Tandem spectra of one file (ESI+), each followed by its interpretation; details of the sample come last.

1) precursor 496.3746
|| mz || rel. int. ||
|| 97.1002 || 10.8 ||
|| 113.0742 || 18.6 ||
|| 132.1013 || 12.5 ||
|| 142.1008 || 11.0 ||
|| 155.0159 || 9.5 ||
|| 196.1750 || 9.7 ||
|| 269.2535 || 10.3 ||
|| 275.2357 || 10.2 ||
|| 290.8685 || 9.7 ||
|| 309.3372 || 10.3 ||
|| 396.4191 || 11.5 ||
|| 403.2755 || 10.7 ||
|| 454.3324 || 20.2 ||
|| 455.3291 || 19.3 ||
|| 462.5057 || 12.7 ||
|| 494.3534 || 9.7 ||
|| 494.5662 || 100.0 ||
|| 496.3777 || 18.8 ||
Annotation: The ion is C30H51NNaO3+. Another ion of the same compound would help confirm this. Much of the strong signal is not assigned to this ion. It comes off at 578 s.

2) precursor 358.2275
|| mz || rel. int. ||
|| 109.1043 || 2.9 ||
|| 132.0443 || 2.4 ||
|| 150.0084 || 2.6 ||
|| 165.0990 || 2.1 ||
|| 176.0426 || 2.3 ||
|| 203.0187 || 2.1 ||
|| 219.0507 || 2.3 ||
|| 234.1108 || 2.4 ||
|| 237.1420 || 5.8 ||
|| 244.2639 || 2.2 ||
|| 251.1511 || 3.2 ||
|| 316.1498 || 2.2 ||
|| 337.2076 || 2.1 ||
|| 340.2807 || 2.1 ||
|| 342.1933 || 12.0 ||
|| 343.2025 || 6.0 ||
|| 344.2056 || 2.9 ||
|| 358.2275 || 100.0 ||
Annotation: Best ion formula, uncertain: C24H28N3+. It comes off at 330 s.

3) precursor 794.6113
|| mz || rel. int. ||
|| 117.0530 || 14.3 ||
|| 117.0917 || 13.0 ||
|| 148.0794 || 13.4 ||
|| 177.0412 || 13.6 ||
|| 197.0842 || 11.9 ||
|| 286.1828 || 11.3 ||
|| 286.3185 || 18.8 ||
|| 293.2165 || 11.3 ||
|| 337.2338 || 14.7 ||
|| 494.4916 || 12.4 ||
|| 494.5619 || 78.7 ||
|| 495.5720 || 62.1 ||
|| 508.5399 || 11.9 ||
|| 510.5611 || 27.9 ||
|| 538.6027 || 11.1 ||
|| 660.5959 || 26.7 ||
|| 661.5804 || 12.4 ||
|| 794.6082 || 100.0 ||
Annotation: Fragments with one fitting formula: 117.0917 C6H13O2+. It comes off at 706 s.

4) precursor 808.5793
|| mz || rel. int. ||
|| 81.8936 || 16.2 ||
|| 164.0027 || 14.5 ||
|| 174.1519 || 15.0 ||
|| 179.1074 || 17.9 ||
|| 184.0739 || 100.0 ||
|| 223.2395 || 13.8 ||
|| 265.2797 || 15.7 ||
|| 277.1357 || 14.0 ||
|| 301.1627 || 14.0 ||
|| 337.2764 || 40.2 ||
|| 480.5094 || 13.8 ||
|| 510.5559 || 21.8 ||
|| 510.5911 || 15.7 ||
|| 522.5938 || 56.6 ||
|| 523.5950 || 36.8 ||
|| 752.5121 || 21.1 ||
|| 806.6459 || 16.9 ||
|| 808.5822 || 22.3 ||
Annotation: Mass differences fit C4H8 to 752.5121. It comes off at 602 s.

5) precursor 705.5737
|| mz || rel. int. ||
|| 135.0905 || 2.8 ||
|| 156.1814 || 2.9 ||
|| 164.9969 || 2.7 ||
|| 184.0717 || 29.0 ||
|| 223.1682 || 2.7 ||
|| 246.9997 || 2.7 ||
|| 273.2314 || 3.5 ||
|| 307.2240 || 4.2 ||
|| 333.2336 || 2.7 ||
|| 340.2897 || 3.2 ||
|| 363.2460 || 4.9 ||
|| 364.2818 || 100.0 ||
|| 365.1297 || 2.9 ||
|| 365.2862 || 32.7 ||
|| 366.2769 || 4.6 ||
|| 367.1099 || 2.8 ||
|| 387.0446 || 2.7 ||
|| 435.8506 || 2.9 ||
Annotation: Best ion formula, uncertain: C40H78N2NaO6+. (p = 0.78). It comes off at 406 s.
Fragment ions: 184.0717: C9H12O4+•

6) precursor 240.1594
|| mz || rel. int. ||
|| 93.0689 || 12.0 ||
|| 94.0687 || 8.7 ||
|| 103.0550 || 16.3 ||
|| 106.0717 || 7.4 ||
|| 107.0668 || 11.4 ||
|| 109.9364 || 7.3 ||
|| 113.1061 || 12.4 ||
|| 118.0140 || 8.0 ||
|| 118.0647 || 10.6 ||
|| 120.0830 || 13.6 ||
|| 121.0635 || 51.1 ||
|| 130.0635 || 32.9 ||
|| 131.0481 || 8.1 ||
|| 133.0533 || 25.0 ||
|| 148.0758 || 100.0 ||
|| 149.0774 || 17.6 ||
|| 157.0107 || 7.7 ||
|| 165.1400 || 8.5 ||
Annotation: No confident match or formula. It comes off at 62 s.

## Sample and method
Source given for the study: Pseudomonas aeruginosa group
Mass spectrometer: maXis
Setting: pH 5.5
Material: sputum culture in artificial CF medium
Health: cystic fibrosis
Project: WinCF pH Experiments
Tags: cystic fibrosis
